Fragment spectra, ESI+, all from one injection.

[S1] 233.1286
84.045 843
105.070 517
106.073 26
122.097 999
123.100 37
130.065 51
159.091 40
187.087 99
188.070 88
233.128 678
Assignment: [M+H]+ of C13H16N2O2, probably 5-oxo-N-(2-phenylethyl)pyrrolidine-2-carboxamide, O=C1CCC(C(=O)NCCc2ccccc2)N1. Likely class: Carboxylic acids and derivatives. Retention time: 6.5 min.
Fragment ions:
- 84.045 C4H6NO+ (*C1CCC(=O)N1)
- 105.070 C8H9+ (*CCc1ccccc1)
- 122.097 C8H12N+ (*NCCc1ccccc1)
- 130.065 C9H8N+ loss of C4H9NO2
- 159.091 C10H11N2+ loss of C3H6O2
- 187.087 C11H11N2O+ loss of C2H6O
- 188.070 C11H10NO2+ loss of C2H7N
- 233.128 precursor
Possible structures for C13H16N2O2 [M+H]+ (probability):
- 74% 5-oxo-N-(2-phenylethyl)pyrrolidine-2-carboxamide, O=C1CCC(C(=O)NCCc2ccccc2)N1
- 26% something else

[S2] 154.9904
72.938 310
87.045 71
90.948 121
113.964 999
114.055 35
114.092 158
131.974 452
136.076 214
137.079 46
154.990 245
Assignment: Likely inorganic or metal-containing ion. Retention time: 6.5 min.

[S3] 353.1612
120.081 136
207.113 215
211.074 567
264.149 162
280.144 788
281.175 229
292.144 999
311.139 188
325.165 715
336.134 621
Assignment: Neutral losses: NH3 to 336.134, CO to 325.165. Candidate ion formulas, none certain: C19H21N4O3+ (91% of fragment height); C15H27N2NaO4P+ (94% of fragment height). The first would be C19H20N4O3 as [M+H]+. Under C19H21N4O3+: main product ions: 336.134 C19H18N3O3+, 325.165 C18H21N4O2+, 311.139 C18H19N2O3+, 292.144 C18H18N3O+, 281.175 C17H21N4+, 280.144 C17H18N3O+, 264.149 C17H18N3+, 207.113 C11H15N2O2+, 120.081 C8H10N+. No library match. Retention time: 6.5 min.

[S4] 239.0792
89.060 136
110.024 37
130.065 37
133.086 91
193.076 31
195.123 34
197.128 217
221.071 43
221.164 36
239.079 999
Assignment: The ion is C12H12N2NaO2+. Another ion of the same compound would help confirm this. Retention time: 6.5 min.

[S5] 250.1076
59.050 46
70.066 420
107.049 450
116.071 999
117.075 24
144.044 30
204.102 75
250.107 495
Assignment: [M+H]+ of C13H15NO4; a weak lead is 1-[2-(2-hydroxyphenyl)acetyl]pyrrolidine-2-carboxylic acid, O=C(O)C1CCCN1C(=O)Cc1ccccc1O or something close to it. Retention time: 6.5 min.
Fragment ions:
- 59.050 C3H7O+ loss of C10H9NO3
- 70.066 C4H8N+ loss of C9H8O4
- 107.049 C7H7O+ loss of C6H9NO3
- 116.071 C5H10NO2+ loss of C8H6O2
- 204.102 C12H14NO2+ loss of CH2O2
- 250.107 precursor
Possible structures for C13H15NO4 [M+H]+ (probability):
- 21% 1-[2-(3-hydroxyphenyl)acetyl]pyrrolidine-2-carboxylic acid, O=C(O)C1CCCN1C(=O)Cc1cccc(O)c1
- 8% 1-[2-(4-hydroxyphenyl)acetyl]pyrrolidine-2-carboxylic acid, O=C(O)C1CCCN1C(=O)Cc1ccc(O)cc1 (in silico)
- 8% 1-[2-(2-hydroxyphenyl)acetyl]pyrrolidine-2-carboxylic acid, O=C(O)C1CCCN1C(=O)Cc1ccccc1O
- 63% something else

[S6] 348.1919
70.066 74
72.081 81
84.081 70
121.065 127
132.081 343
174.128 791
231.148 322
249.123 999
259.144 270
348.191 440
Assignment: By mass alone: 174.128 C12H16N+, 132.081 C9H10N+, 84.081 C5H10N+, 72.081 C4H10N+, 70.066 C4H8N+. Candidate ion formulas, none certain: C18H26N3O4+ (88% of fragment height). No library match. Retention time: 6.5 min.

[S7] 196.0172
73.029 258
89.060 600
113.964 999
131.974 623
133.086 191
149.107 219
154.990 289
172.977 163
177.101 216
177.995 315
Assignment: Likely iron adduct ion: FeC6H10N3O+. Retention time: 6.5 min.

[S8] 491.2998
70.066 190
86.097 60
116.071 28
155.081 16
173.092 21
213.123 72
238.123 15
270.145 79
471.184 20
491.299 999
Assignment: Tentatively O=C1CCCCC(=O)NCCCCCCNC(=O)CCCCC(=O)NCCCCCCN1 (C24H44N4O4, [M+K]+). Likely class: Lactams. Another ion of the same compound would help confirm this. Retention time: 6.5 min.
Fragment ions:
- 70.066 C4H8N+
- 86.097 C5H12N+
- 116.071 C5H10NO2+
- 155.081 C7H11N2O2+
- 173.092 C7H13N2O3+
- 213.123 C10H17N2O3+
- 238.123 C16H16NO+
- 491.299 precursor

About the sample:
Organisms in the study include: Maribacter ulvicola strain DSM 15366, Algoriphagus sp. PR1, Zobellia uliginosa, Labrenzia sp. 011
This injection: medium: marine broth; extract: SPE with methanol steps (20, 50, 100%)
Study: SPE extracts of four marine bacteria cultured in marine broth
